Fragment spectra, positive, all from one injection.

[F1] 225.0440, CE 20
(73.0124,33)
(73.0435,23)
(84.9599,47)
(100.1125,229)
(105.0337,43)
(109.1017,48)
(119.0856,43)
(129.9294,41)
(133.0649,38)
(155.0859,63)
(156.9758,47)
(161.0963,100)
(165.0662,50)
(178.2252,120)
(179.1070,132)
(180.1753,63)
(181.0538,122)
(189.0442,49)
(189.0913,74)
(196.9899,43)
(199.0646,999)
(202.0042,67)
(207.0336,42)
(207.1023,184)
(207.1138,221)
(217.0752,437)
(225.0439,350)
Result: Losses from the precursor: CO2 to 181.0538. Formula: undetermined. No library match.

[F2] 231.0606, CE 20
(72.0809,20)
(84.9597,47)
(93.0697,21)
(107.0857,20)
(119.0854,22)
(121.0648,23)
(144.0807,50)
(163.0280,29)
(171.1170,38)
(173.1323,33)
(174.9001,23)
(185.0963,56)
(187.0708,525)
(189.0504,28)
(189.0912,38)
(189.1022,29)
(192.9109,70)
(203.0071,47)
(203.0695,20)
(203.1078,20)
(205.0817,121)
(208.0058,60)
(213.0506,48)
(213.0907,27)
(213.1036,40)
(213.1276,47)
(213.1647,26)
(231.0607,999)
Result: Losses from the precursor: CO2 to 187.0708. Formula: undetermined. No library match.

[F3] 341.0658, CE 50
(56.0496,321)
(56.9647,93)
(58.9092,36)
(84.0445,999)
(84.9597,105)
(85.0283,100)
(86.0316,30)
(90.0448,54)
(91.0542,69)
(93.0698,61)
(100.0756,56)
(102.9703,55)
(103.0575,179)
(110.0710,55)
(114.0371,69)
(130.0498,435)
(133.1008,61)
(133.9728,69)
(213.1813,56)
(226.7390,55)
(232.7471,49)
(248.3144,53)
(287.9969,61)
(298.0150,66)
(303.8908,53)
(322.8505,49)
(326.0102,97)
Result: [M+H]+ of C11H20N2O4S3; best candidate, uncertain: Thujan-3-ol, CC(=O)NC(CSC(S)=NCCCC[S+](C)[O-])C(=O)O. This scan alone may not settle the call.
Assigned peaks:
56.0496: C3H6N+
84.0445: C4H6NO+
85.0283: C4H5O2+
91.0542: C7H7+
93.0698: C7H9+
100.0756: C5H10NO+
103.0575: C5H11S+
114.0371: C5H8NS+
130.0498: C5H8NO3+
133.1008: C10H13+
133.9728: C3H4NOS2+
Possible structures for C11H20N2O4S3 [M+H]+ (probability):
Thujan-3-ol, CC(=O)NC(CSC(S)=NCCCC[S+](C)[O-])C(=O)O 58%
other 42%

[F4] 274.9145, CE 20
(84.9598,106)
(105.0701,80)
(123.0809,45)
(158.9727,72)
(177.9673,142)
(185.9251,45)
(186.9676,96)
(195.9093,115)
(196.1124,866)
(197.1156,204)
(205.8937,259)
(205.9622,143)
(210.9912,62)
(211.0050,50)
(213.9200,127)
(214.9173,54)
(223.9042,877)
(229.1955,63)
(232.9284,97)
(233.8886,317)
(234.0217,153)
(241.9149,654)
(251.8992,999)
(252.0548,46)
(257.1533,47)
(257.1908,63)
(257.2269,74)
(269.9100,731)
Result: Reads as inorganic or metal-containing ion.

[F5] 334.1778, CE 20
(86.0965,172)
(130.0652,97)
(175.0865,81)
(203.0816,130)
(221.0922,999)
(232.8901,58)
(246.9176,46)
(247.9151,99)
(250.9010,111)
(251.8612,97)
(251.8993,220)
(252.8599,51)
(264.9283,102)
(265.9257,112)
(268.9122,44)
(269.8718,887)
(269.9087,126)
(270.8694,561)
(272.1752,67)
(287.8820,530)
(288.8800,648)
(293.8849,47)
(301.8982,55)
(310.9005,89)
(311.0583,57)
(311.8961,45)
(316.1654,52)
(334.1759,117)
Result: Best ion formula, uncertain: C17H24N3O4+. This scan alone may not settle the call. Some main peaks are unassigned, so the spectrum may be mixed.

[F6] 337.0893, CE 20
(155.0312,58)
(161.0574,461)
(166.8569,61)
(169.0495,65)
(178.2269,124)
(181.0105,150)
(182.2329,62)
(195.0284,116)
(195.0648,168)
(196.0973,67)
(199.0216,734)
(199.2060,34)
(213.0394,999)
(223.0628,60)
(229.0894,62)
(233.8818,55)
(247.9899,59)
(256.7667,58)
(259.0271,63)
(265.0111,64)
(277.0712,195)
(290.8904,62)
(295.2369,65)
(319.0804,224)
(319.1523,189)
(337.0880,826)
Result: C14H18NaO8+; most likely C14H18O8 as [M+Na]+. No structure assigned. This scan alone may not settle the call.
Assigned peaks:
155.0312: C5H8NaO4+
161.0574: C8H10NaO2+
169.0495: C8H9O4+
181.0105: C6H6NaO5+
195.0284: C9H7O5+
195.0648: C10H11O4+
199.0216: C6H8NaO6+
213.0394: C9H9O6+
277.0712: C14H13O6+
337.0880: C14H18NaO8+ precursor

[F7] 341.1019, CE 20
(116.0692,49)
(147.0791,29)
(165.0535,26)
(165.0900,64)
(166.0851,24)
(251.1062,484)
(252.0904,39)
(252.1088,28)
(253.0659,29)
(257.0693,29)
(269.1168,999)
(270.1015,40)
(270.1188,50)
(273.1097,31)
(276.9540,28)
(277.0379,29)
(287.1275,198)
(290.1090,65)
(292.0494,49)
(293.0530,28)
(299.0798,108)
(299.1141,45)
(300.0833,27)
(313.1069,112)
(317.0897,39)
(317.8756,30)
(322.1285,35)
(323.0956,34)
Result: Losses from the precursor: CO to 313.1069. Candidate ion formulas, none certain: C11H21N2O8S+ (score 0.10, explains 55%). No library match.

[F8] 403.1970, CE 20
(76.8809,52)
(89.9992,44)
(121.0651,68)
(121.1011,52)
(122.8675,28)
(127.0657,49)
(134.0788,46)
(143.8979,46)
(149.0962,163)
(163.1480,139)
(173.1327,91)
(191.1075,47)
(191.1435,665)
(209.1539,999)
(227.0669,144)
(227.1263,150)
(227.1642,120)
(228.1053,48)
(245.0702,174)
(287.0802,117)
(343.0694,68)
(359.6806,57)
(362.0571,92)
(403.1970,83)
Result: C19H31O9+; most likely C19H30O9 as [M+H]+. No structure assigned.
Assigned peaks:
121.0651: C8H9O+
121.1011: C9H13+
149.0962: C10H13O+
163.1480: C12H19+
173.1327: C13H17+
191.1075: C12H15O2+
191.1435: C13H19O+
209.1539: C13H21O2+
227.1642: C13H23O3+
403.1970: C19H31O9+ precursor

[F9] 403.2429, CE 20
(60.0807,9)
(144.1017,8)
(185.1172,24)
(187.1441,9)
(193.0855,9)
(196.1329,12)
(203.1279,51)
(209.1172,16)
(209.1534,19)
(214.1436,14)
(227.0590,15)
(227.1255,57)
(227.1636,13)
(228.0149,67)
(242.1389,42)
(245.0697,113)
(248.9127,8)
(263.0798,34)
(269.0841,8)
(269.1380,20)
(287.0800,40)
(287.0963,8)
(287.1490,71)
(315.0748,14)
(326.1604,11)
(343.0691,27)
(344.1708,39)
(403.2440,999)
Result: Low-mass fragments fit 144.1017 C7H14NO2+, 60.0807 C3H10N+. Formula: undetermined. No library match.

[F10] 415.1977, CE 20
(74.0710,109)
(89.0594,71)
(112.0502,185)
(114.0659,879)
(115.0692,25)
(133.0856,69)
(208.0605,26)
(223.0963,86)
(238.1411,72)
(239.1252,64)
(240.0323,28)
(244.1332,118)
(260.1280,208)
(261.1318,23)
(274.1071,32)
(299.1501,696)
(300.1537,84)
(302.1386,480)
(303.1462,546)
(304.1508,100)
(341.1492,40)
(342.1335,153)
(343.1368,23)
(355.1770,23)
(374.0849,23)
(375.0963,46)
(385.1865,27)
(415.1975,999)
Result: Best ion formula, uncertain: C21H27N4O5+.
Assigned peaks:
112.0502: C4H6N3O+
114.0659: C4H8N3O+
223.0963: C12H15O4+
238.1411: C8H20N3O5+
244.1332: C15H18NO2+
260.1280: C15H18NO3+
299.1501: C16H19N4O2+
302.1386: C17H20NO4+
303.1462: C15H19N4O3+
341.1492: C19H21N2O4+
342.1335: C19H20NO5+
415.1975: C21H27N4O5+ precursor

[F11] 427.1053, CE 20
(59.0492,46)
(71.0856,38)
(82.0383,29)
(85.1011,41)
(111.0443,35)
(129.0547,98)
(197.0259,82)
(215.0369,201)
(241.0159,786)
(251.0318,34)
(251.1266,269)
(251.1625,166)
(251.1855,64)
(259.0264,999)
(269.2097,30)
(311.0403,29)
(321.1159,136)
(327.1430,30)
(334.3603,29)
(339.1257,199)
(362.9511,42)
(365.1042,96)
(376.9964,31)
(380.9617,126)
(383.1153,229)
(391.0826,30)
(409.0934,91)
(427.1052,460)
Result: Losses from the precursor: CO2 to 383.1153. Low-mass fragments fit 129.0547 C6H9O3+. Formula: undetermined. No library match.

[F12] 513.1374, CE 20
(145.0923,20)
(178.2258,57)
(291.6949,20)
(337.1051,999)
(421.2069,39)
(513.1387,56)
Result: Best ion formula, uncertain: C24H26NaO11+.
Assigned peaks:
337.1051: C18H18NaO5+
513.1387: C24H26NaO11+ precursor

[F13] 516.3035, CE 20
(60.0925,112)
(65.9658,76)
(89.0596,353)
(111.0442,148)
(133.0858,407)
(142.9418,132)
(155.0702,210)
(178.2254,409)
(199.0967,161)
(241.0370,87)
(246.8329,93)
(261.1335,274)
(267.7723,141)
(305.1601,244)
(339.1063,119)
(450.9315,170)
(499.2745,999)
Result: Low-mass fragments fit 155.0702 C8H11O3+, 133.0858 C6H13O3+, 111.0442 C6H7O2+, 89.0596 C4H9O2+. Often a marker: 133.0858 (polyethylene glycol unit), 89.0596 (polyethylene glycol unit); isomers are possible. Formula: undetermined. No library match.

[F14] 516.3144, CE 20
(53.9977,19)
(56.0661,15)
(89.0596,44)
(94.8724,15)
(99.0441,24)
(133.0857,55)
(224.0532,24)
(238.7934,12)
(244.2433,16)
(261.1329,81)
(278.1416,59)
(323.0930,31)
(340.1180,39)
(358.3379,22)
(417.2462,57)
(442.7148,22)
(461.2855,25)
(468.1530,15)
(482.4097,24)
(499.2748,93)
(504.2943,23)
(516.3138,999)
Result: Low-mass fragments fit 133.0857 C6H13O3+, 99.0441 C5H7O2+, 89.0596 C4H9O2+. Often a marker: 133.0857 (polyethylene glycol unit), 89.0596 (polyethylene glycol unit); isomers are possible. Formula: undetermined. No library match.

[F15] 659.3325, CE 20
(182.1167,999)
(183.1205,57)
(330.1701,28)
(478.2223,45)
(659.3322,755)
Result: Best ion formula, uncertain: C38H47N2O8+. This ion alone may not settle the call.

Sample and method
Source given for the study: Homo sapiens
Study: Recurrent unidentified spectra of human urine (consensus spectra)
